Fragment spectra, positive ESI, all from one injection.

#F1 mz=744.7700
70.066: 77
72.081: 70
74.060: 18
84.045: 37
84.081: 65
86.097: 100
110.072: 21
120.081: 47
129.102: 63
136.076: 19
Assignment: Fragments with one fitting formula: 136.076 C8H10NO+, 120.081 C8H10N+, 110.072 C5H8N3+, 86.097 C5H12N+, 84.081 C5H10N+, 84.045 C4H6NO+, 74.060 C3H8NO+, 72.081 C4H10N+, 70.066 C4H8N+. Possible markers: 136.076 (tyrosine immonium), 120.081 (phenylalanine immonium), 110.072 (histidine immonium). Tentative formulas, best first: C49H98N3O+ (92% of fragment height). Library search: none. RT 3.9 min.

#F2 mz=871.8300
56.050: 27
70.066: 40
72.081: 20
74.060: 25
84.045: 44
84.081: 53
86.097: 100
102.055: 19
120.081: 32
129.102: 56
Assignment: Fragments with one fitting formula: 120.081 C8H10N+, 102.055 C4H8NO2+, 86.097 C5H12N+, 84.081 C5H10N+, 84.045 C4H6NO+, 74.060 C3H8NO+, 72.081 C4H10N+, 70.066 C4H8N+, 56.050 C3H6N+. Possible markers: 120.081 (phenylalanine immonium), 86.097 (leucine or isoleucine immonium), 84.081 (lysine or pipecolate immonium). Formula: undetermined. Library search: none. RT 4.3 min.

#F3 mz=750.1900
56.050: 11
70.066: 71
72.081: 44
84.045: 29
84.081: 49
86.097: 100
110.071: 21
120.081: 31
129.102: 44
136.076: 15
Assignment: Fragments with one fitting formula: 136.076 C8H10NO+, 120.081 C8H10N+, 110.071 C5H8N3+, 86.097 C5H12N+, 84.081 C5H10N+, 84.045 C4H6NO+, 72.081 C4H10N+, 70.066 C4H8N+, 56.050 C3H6N+. Possible markers: 120.081 (phenylalanine immonium), 110.071 (histidine immonium), 86.097 (leucine or isoleucine immonium). Formula: undetermined. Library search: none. RT 4.4 min.

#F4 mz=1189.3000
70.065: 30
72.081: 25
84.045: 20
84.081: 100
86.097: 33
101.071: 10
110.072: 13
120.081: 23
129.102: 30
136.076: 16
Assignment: Fragments with one fitting formula: 136.076 C8H10NO+, 120.081 C8H10N+, 110.072 C5H8N3+, 101.071 C4H9N2O+, 86.097 C5H12N+, 84.081 C5H10N+, 84.045 C4H6NO+, 72.081 C4H10N+, 70.065 C4H8N+. Possible markers: 136.076 (tyrosine immonium), 120.081 (phenylalanine immonium), 86.097 (leucine or isoleucine immonium). Formula: undetermined. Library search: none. RT 4.6 min.

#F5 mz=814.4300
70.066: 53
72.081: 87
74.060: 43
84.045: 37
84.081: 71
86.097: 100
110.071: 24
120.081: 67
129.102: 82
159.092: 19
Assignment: Fragments with one fitting formula: 159.092 C10H11N2+, 120.081 C8H10N+, 110.071 C5H8N3+, 86.097 C5H12N+, 84.081 C5H10N+, 84.045 C4H6NO+, 74.060 C3H8NO+, 72.081 C4H10N+, 70.066 C4H8N+. Possible markers: 159.092 (tryptophan immonium), 120.081 (phenylalanine immonium), 110.071 (histidine immonium). Formula: undetermined. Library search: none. RT 4.0 min.

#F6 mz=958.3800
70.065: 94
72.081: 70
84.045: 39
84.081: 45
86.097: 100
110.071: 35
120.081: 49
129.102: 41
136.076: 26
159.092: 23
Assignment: Fragments with one fitting formula: 159.092 C10H11N2+, 136.076 C8H10NO+, 120.081 C8H10N+, 110.071 C5H8N3+, 86.097 C5H12N+, 84.081 C5H10N+, 84.045 C4H6NO+, 72.081 C4H10N+, 70.065 C4H8N+. Possible markers: 159.092 (tryptophan immonium), 136.076 (tyrosine immonium), 120.081 (phenylalanine immonium). Formula: undetermined. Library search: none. RT 4.8 min.

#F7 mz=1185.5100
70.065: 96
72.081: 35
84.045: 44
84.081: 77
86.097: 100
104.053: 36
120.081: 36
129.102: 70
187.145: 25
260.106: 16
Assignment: Fragments with one fitting formula: 120.081 C8H10N+, 86.097 C5H12N+, 84.081 C5H10N+, 84.045 C4H6NO+, 72.081 C4H10N+, 70.065 C4H8N+. Possible markers: 120.081 (phenylalanine immonium), 86.097 (leucine or isoleucine immonium), 84.081 (lysine or pipecolate immonium). Formula: undetermined. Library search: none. RT 4.5 min.

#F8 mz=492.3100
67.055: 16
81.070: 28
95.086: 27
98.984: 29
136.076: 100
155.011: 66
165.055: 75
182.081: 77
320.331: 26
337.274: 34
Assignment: Tentatively the lipid FA 22:6 amide of tyrosine (C31H41NO4, [M+H]+). RT 7.0 min.
Fragment ions: 67.055 C5H7+; 81.070 C6H9+; 95.086 C7H11+; 136.076 C8H10NO+; 165.055 C9H9O3+; 182.081 C9H12NO3+; 337.274 C21H37O3+

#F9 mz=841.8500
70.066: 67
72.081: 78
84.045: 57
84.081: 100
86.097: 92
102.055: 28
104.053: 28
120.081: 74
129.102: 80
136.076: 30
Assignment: Fragments with one fitting formula: 136.076 C8H10NO+, 120.081 C8H10N+, 102.055 C4H8NO2+, 86.097 C5H12N+, 84.081 C5H10N+, 84.045 C4H6NO+, 72.081 C4H10N+, 70.066 C4H8N+. Possible markers: 136.076 (tyrosine immonium), 120.081 (phenylalanine immonium), 86.097 (leucine or isoleucine immonium). Formula: undetermined. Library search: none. RT 4.1 min.

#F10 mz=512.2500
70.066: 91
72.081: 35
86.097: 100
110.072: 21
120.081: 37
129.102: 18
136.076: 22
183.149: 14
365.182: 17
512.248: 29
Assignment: Ion formula probably C26H34N5O6+. This ion alone may not settle the call. RT 3.2 min.
Fragment ions: 70.066 C4H8N+; 72.081 C4H10N+; 86.097 C5H12N+; 110.072 C5H8N3+; 120.081 C8H10N+; 136.076 C8H10NO+; 183.149 C10H19N2O+; 365.182 C17H25N4O5+; 512.248 precursor

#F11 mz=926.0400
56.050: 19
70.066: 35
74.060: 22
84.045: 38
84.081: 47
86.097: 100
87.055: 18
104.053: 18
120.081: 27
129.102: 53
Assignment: Fragments with one fitting formula: 120.081 C8H10N+, 87.055 C3H7N2O+, 86.097 C5H12N+, 84.081 C5H10N+, 84.045 C4H6NO+, 74.060 C3H8NO+, 70.066 C4H8N+, 56.050 C3H6N+. Possible markers: 120.081 (phenylalanine immonium), 86.097 (leucine or isoleucine immonium), 84.081 (lysine or pipecolate immonium). Formula: undetermined. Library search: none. RT 4.2 min.

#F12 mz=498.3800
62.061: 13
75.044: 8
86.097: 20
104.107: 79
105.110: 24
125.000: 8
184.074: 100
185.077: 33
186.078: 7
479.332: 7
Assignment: Fragments with one fitting formula: 104.107 C5H14NO+, 86.097 C5H12N+, 75.044 C3H7O2+, 62.061 C2H8NO+. Possible markers: 104.107 (choline). Formula: undetermined. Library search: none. RT 7.5 min.

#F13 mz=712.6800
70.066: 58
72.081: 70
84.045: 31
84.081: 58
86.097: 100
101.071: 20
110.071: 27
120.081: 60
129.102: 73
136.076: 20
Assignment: Fragments with one fitting formula: 136.076 C8H10NO+, 120.081 C8H10N+, 110.071 C5H8N3+, 101.071 C4H9N2O+, 86.097 C5H12N+, 84.081 C5H10N+, 84.045 C4H6NO+, 72.081 C4H10N+, 70.066 C4H8N+. Possible markers: 136.076 (tyrosine immonium), 120.081 (phenylalanine immonium), 110.071 (histidine immonium). Formula: undetermined. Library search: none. RT 4.0 min.

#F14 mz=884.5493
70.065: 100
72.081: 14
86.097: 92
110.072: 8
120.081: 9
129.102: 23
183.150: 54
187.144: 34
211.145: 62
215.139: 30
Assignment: Ion formula probably C41H74N9O12+. RT 3.5 min.
Fragment ions: 70.065 C4H8N+; 72.081 C4H10N+; 86.097 C5H12N+; 110.072 C5H8N3+; 120.081 C8H10N+; 183.150 C10H19N2O+; 187.144 C9H19N2O2+; 211.145 C11H19N2O2+; 215.139 C10H19N2O3+

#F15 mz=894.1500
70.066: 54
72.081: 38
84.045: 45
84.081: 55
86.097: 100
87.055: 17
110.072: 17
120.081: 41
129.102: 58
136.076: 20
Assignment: Fragments with one fitting formula: 136.076 C8H10NO+, 120.081 C8H10N+, 110.072 C5H8N3+, 87.055 C3H7N2O+, 86.097 C5H12N+, 84.081 C5H10N+, 84.045 C4H6NO+, 72.081 C4H10N+, 70.066 C4H8N+. Possible markers: 136.076 (tyrosine immonium), 120.081 (phenylalanine immonium), 110.072 (histidine immonium). Formula: undetermined. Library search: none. RT 4.6 min.

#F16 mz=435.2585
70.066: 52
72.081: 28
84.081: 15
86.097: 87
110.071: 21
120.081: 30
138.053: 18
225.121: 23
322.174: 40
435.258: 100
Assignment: Fragments with one fitting formula: 120.081 C8H10N+, 110.071 C5H8N3+, 86.097 C5H12N+, 84.081 C5H10N+, 72.081 C4H10N+, 70.066 C4H8N+. Possible markers: 120.081 (phenylalanine immonium), 110.071 (histidine immonium), 86.097 (leucine or isoleucine immonium). Formula: undetermined. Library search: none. RT 2.8 min.

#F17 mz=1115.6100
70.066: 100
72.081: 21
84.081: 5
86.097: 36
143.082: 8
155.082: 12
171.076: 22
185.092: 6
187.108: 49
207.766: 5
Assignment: Fragments with one fitting formula: 171.076 C7H11N2O3+, 155.082 C7H11N2O2+, 143.082 C6H11N2O2+, 86.097 C5H12N+, 84.081 C5H10N+, 72.081 C4H10N+, 70.066 C4H8N+. Possible markers: 86.097 (leucine or isoleucine immonium), 70.066 (proline immonium). Formula: undetermined. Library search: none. RT 3.9 min.

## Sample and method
Source: Mus musculus
Mass spectrometer: Q Exactive
Preparation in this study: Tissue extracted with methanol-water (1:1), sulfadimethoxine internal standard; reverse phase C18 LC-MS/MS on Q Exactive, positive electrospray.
Extract: methanol-water (1:1)
Method: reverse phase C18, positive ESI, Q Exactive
Data set: ABX 3D Mouse Plates 1-16
MassIVE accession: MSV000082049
